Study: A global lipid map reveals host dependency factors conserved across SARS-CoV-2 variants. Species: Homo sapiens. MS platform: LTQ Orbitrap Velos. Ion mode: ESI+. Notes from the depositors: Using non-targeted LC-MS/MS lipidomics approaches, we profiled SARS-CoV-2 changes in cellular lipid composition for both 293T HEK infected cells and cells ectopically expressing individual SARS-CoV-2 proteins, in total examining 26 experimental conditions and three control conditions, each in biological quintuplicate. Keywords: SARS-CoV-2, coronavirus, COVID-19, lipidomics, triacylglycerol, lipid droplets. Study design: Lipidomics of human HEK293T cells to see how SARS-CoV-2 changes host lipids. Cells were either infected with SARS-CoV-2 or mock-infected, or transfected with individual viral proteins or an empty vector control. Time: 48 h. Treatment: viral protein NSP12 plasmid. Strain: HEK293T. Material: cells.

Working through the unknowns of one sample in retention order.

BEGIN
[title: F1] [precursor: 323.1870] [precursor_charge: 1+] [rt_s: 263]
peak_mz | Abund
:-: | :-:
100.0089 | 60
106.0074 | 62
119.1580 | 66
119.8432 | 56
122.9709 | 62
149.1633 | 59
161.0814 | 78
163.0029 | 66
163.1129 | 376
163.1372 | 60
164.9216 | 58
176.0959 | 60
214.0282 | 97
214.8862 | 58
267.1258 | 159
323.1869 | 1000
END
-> Small ions: 163.1129 C11H15O+, 161.0814 C7H13O4+. No confident formula. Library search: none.

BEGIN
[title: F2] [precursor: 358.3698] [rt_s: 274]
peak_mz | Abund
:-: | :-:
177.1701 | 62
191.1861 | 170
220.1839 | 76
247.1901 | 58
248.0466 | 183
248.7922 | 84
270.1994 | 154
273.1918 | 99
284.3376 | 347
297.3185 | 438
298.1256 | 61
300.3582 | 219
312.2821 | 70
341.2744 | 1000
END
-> Tentative composition C22H48NO2+. Much of the strong signal is not assigned to this ion.

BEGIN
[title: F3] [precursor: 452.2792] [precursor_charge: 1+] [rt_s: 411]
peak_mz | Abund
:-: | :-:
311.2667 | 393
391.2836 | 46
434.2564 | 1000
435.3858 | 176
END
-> The ion is C21H43NO7P+. This scan alone may not settle the call. Much of the strong signal is not assigned to this ion.

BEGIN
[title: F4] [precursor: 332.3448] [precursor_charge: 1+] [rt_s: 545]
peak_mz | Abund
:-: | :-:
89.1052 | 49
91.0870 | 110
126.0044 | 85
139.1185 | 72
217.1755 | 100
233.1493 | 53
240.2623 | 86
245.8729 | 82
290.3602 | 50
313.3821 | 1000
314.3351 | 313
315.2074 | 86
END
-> Mass differences fit H2O to 314.3351. Small ions: 91.0870 C3H11N2O+. No confident formula. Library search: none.

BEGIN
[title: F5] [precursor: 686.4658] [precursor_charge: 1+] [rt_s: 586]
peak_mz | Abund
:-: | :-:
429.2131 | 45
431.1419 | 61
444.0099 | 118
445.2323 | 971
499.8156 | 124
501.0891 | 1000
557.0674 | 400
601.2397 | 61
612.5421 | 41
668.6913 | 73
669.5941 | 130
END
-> The ion is C40H64NO8+. This scan alone may not settle the call. Much of the strong signal is not assigned to this ion.

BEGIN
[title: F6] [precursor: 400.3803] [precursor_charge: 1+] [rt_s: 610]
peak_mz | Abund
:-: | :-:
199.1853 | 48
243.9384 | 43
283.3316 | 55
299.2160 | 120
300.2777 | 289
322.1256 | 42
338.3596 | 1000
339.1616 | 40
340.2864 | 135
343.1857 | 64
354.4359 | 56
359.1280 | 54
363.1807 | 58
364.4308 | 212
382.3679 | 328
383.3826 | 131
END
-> Tentative composition C24H50NO3+.

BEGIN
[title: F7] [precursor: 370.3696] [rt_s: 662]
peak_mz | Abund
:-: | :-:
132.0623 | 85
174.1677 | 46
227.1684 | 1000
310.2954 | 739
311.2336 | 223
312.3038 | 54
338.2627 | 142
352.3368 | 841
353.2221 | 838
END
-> Tentative composition C23H48NO2+. Much of the strong signal is not assigned to this ion.

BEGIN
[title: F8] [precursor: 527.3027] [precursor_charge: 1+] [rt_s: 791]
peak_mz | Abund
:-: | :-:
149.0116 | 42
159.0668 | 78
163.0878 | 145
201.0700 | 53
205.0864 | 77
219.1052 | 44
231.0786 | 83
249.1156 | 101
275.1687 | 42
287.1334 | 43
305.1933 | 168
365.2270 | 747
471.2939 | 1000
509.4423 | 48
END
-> Tentative composition C31H43O7+. This scan alone may not settle the call. Much of the strong signal is not assigned to this ion.

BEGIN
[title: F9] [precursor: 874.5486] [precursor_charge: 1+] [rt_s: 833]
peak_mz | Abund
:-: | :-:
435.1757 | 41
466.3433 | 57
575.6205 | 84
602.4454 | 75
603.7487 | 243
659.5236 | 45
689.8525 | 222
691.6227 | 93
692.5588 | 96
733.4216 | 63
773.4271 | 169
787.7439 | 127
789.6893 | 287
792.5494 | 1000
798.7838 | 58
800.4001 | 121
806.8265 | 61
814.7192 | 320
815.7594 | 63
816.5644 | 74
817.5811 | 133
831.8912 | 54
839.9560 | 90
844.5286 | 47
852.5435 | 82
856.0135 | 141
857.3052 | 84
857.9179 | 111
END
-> Tentative composition C45H81NO13P+. This ion alone may not settle the call. Much of the strong signal is not assigned to this ion.

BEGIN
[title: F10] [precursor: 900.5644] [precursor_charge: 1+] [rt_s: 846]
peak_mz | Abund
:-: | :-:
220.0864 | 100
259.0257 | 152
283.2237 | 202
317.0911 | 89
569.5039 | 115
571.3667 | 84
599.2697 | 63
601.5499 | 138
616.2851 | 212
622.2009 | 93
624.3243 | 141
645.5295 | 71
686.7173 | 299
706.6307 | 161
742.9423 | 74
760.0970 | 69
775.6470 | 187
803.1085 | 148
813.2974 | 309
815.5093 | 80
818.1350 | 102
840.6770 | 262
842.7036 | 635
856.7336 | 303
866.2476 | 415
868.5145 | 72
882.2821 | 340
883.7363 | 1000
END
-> Tentative composition C47H83NO13P+. This ion alone may not settle the call. Much of the strong signal is not assigned to this ion.

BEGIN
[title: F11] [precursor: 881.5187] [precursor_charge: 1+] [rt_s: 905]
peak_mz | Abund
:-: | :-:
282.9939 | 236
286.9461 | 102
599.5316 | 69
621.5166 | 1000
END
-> A weak lead: PI 36:4, C45H79O13P, [M+Na]+. This ion alone may not settle the call. Confidence 0.62.

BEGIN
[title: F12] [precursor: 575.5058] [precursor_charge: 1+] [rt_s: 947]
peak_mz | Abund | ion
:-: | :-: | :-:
149.1549 | 43 | 
237.2841 | 131 | 
245.2767 | 81 | 
263.2389 | 43 | C18H31O+
265.2629 | 148 | 
311.3099 | 63 | 
313.3111 | 1000 | C20H41O2+
319.3658 | 60 | 
339.3359 | 202 | 
501.5485 | 57 | 
END
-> Tentative composition C37H67O4+. Confidence 0.81.

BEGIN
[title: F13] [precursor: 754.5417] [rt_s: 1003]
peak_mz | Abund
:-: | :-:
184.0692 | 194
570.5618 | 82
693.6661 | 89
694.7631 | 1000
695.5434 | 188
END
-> Tentative composition C42H77NO8P+. Much of the strong signal is not assigned to this ion.

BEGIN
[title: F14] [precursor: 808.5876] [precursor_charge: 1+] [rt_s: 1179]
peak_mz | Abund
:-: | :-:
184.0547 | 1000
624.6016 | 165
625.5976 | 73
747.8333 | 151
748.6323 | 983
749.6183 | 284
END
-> Tentative composition C46H83NO8P+. This scan alone may not settle the call. Much of the strong signal is not assigned to this ion.

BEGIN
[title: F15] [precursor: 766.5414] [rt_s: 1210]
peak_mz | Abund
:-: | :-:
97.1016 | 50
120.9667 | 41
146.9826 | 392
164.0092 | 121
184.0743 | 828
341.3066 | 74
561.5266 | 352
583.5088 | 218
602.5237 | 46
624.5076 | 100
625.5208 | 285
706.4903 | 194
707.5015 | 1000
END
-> The ion is C43H77NO8P+.

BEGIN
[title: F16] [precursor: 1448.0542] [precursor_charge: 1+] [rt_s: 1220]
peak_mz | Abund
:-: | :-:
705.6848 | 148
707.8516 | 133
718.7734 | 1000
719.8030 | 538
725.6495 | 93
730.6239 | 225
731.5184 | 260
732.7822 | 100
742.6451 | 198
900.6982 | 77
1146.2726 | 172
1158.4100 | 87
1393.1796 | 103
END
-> Tentative composition C82H149N2O14P2+. This ion alone may not settle the call. Much of the strong signal is not assigned to this ion.

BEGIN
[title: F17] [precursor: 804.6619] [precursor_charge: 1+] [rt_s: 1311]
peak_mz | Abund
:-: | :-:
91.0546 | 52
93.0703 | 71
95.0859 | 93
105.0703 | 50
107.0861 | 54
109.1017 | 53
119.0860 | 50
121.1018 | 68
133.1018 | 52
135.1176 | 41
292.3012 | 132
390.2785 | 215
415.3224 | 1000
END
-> Small ions: 133.1018 C10H13+, 121.1018 C9H13+, 119.0860 C9H11+, 109.1017 C8H13+, 107.0861 C8H11+, 95.0859 C7H11+, 93.0703 C7H9+, 91.0546 C7H7+. No confident formula. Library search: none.

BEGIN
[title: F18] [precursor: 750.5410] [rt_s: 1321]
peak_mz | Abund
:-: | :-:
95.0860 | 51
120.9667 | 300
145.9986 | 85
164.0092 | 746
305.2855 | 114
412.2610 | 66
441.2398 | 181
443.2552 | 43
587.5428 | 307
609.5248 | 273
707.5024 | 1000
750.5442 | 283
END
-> Small ions: 95.0860 C7H11+. No confident formula. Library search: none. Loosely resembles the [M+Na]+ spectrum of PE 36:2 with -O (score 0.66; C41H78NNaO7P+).

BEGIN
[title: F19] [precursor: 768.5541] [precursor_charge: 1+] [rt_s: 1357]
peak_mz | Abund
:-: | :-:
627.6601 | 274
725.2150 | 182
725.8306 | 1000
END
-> Tentative composition C41H80NNaO8P+. Much of the strong signal is not assigned to this ion.
